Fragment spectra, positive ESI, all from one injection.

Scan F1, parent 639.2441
- 257.1099,9
- 428.4320,9
- 475.3751,11
- 515.2052,12
- 520.2111,13 [C33H30NO5+]
- 533.2128,12 [C29H31N3O7+•]
- 545.2260,13 [C31H33N2O7+ (C4H2N2O lost)]
- 551.2247,15
- 554.2104,24
- 558.9856,9
- 561.2108,43 [C33H29N4O5+ (C2H6O3 lost)]
- 562.2215,24
- 564.1938,18
- 569.2487,11
- 580.2301,19
- 589.2095,55 [C34H29N4O6+ (CH6O2 lost)]
- 595.2440,10
- 607.2172,19 [C34H31N4O7+ (CH4O lost)]
- 621.2343,78 [C35H33N4O7+ (H2O lost)]
- 622.2393,34
- 623.2189,12
- 639.2441,100 [C35H35N4O8+ precursor]
Annotation: Ion formula probably C35H35N4O8+. Confidence 0.60. Retention 384 s.

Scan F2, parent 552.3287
- 179.0817,8
- 181.1004,11 [C14H13+]
- 184.0738,100 [C5H15NO4P+]
- 199.0741,9
- 203.0216,9
- 205.1347,16
- 208.1720,9
- 211.1449,10 [C9H24O3P+]
- 216.9209,9
- 225.1563,10
- 240.1090,9
- 299.1050,10
- 314.1819,10
- 321.1762,9
- 335.0990,11
- 337.9659,8
- 349.1294,9
- 392.8690,9
- 417.1542,8
- 451.4867,13
- 535.3318,11
- 545.9440,9
Annotation: Ion formula probably C26H51NO9P+. Confidence 0.55. Retention 324 s.

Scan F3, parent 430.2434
- 203.1046,4
- 209.1177,5 [C12H17O3+]
- 210.1054,4
- 215.0320,6
- 215.1085,5
- 216.1234,100 [C10H18NO4+]
- 216.1624,8
- 217.1262,17
- 218.1266,5
- 224.0823,5
- 227.1113,6 [C8H19O7+]
- 230.9489,6
- 231.0950,9
- 240.9366,5
- 242.1436,12
- 244.1044,8
- 259.0894,5
- 303.1202,5
- 331.9270,6
- 345.0602,4
- 373.0780,5
- 376.1007,6
Annotation: Ion formula probably C21H36NO8+. This scan alone may not settle the call. Confidence 0.80. Retention 206 s.

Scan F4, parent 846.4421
- 281.1400,32 [C18H19NO2+•]
- 415.2121,100 [C24H31O6+]
- 416.2186,25 [C24H32O6+•]
- 437.1913,71 [C33H25O+]
- 808.0045,38
Annotation: Ion formula probably C48H64NO12+. Another ion of the same compound would help confirm this. Confidence 0.76. Retention 351 s.

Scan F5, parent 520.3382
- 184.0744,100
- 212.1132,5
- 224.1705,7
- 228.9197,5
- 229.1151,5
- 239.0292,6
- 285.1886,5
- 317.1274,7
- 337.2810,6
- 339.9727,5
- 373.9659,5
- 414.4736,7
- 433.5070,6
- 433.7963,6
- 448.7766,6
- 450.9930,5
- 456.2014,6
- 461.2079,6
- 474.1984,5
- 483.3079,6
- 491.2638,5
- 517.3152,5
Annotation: Ion formula probably C26H51NO7P+. Retention 377 s.

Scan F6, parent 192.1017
- 174.0904,7 [C11H12NO+ (H2O lost)]
- 175.0915,4
- 192.1024,100 [C11H14NO2+ precursor]
Annotation: Ion formula probably C11H14NO2+. This scan alone may not settle the call. Confidence 0.88. Retention 149 s.

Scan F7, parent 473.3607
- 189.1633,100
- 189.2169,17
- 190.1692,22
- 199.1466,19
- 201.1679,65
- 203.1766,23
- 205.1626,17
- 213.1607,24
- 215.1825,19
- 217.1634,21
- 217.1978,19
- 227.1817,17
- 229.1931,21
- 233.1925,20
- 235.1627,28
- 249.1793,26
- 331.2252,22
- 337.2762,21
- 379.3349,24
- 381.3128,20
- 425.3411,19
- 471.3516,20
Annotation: Ion formula probably C30H49O4+. Some main peaks are unassigned, so the spectrum may be mixed. Retention 399 s.

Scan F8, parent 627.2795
- 245.1558,11
- 451.2834,14
- 479.2773,25
- 482.0414,8
- 495.2711,13 [C28H40NaO6+]
- 496.2815,32 [C30H40O6+•]
- 497.2843,13
- 505.2577,26
- 506.2743,12
- 523.2683,100
- 524.2655,35
- 539.2610,12
- 540.2676,14 [C29H41NaO8+•]
- 541.2849,17
- 551.2728,9
- 567.2529,72
- 568.2625,25 [C30H41NaO9+•]
- 569.2523,22
- 583.2856,45 [C31H44NaO9+ (CO2 lost)]
- 584.3004,23
- 609.2708,42
- 627.2755,14 [C32H44NaO11+ precursor]
Annotation: Ion formula probably C32H44NaO11+. This scan alone may not settle the call. Confidence 0.81. Retention 338 s.

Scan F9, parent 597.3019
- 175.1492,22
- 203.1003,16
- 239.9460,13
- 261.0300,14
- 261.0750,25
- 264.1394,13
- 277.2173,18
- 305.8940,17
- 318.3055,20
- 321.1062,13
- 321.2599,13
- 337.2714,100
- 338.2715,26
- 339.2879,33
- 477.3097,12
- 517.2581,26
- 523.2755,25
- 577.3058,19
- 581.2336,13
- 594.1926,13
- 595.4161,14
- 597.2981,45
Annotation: Ion formula probably C27H50O12P+. This scan alone may not settle the call. Retention 361 s.

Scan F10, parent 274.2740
- 187.0371,1
- 212.2451,1
- 230.2516,3
- 231.2472,1
- 256.2641,32 [C16H34NO+ (H2O lost)]
- 257.2624,2
- 274.2733,100 [C16H36NO2+ precursor]
Annotation: Likely formula C16H35NO2 ([M+H]+, ion C16H36NO2+). This scan alone may not settle the call. Confidence 0.83. Retention 318 s.
Ranked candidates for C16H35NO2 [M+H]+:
Lauryldiethanolamine, CCCCCCCCCCCCN(CCO)CCO, p=0.16
none of these, p=0.84

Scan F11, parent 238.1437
- 178.1222,100 [C11H16NO+ (C2H4O2 lost)]
- 179.1267,18
Annotation: Likely formula C13H19NO3 ([M+H]+, ion C13H20NO3+). Confidence 0.85. Retention 294 s.

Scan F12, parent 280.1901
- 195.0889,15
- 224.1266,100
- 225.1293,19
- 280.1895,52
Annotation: Ion formula probably C16H26NO3+. This scan alone may not settle the call. Retention 389 s.

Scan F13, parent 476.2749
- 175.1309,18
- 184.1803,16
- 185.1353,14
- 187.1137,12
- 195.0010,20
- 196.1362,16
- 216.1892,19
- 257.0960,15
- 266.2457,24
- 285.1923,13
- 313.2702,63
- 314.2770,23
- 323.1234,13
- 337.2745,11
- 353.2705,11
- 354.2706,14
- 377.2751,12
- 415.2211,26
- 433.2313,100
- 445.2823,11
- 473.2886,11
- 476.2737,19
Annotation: Tentatively the lipid LPE 16:0 (C21H44NO7P, [M+Na]+). Retention 390 s.

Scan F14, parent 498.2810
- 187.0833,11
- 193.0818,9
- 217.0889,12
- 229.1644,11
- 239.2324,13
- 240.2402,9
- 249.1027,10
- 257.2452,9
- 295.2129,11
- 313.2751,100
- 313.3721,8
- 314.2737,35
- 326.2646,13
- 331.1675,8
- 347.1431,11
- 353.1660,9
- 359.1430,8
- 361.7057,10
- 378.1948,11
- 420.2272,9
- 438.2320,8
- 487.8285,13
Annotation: Ion formula probably C22H45NO9P+. Retention 384 s.

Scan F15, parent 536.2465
- 184.0694,7
- 203.1144,10
- 210.1199,6
- 214.1576,32
- 215.1655,10
- 216.1514,6
- 272.1652,7 [C17H22NO2+]
- 293.1104,8
- 296.1640,8
- 324.9903,8
- 337.0252,7
- 352.2226,7
- 353.0716,7
- 356.1826,40 [C19H27NNaO4+]
- 376.0354,8
- 383.7025,7
- 416.1952,8
- 417.2016,9
- 417.2254,8
- 450.1597,7
- 476.2275,100 [C25H34NO8+ (H5NaO2 lost)]
- 477.2313,12
Annotation: Ion formula probably C25H39NNaO10+. This scan alone may not settle the call. Confidence 0.78. Retention 342 s.

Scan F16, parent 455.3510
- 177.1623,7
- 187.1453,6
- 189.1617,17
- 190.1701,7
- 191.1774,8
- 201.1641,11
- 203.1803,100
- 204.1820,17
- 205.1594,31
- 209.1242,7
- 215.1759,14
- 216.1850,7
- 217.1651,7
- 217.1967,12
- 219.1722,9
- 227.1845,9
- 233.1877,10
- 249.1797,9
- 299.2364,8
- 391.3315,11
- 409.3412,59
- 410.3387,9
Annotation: Ion formula C30H47O3+; adduct and structure open. This scan alone may not settle the call. Retention 402 s.

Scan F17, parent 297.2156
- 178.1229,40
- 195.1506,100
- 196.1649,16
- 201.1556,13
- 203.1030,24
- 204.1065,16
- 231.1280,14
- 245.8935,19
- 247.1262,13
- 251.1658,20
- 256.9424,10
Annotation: Ion formula probably C16H29N2O3+. This scan alone may not settle the call. Retention 285 s.

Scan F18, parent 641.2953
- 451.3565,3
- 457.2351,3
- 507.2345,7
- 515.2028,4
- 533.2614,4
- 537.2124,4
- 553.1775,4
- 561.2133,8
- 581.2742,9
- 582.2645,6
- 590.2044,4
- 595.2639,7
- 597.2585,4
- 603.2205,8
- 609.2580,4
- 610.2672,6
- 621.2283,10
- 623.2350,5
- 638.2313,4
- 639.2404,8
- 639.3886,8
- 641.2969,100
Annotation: Ion formula probably C36H41N4O7+. This scan alone may not settle the call. Retention 404 s.

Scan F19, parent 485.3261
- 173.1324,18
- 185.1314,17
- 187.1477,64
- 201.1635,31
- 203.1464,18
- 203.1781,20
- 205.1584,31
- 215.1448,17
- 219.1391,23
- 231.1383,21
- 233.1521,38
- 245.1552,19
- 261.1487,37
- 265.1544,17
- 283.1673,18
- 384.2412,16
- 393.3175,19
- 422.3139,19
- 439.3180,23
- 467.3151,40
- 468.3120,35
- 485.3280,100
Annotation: Ion formula C30H45O5+; adduct and structure open. Retention 356 s.

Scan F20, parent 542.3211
- 195.1186,4
- 203.1103,5
- 223.1466,6 [C10H24O3P+]
- 337.2734,14 [C21H37O3+]
- 359.2540,5 [C21H36NaO3+]
- 420.2032,4
- 473.1917,4
- 483.2471,100 [C23H41NaO7P+ (C3H9N lost)]
- 484.2452,25 [C22H40NNaO7P+ (C4H10 lost)]
- 542.3132,8
Annotation: Likely formula C26H50NO7P ([M+Na]+, ion C26H50NNaO7P+). Class: Glycerophospholipids. Confidence 0.86. Retention 382 s.

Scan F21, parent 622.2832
- 204.8341,7
- 215.1039,8 [C12H16NaO2+]
- 237.0658,9
- 240.1759,23
- 241.1813,8
- 258.1902,7
- 259.0926,8 [C13H16NaO4+]
- 322.1719,9
- 335.2151,8
- 344.9893,7
- 351.7879,7
- 399.1479,9
- 422.2378,8 [C19H36NO9+]
- 442.2210,27 [C23H33NNaO6+]
- 459.3165,10
- 502.2382,35
- 540.0079,18
- 562.2613,100 [C27H41NNaO10+ (C2H4O2 lost)]
- 563.2708,19
- 564.2780,10
- 580.2515,7
- 622.2825,73 [C29H45NNaO12+ precursor]
Annotation: Ion formula probably C29H45NNaO12+. This scan alone may not settle the call. Confidence 0.71. Retention 354 s.

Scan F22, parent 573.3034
- 239.2342,11
- 257.2445,5
- 261.0394,8 [C13H9O6+]
- 313.2732,100 [C19H37O3+]
- 314.2744,33
Annotation: Tentatively the lipid LPI 16:0 (C25H49O12P, [M+H]+). Confidence 0.66. Retention 378 s.

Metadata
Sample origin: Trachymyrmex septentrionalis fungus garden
Mass spectrometer: maXis
Extract: dichloromethane/methanol
Method: C18 reversed phase, ESI, maXis Q-TOF
Material: fungus garden
Study: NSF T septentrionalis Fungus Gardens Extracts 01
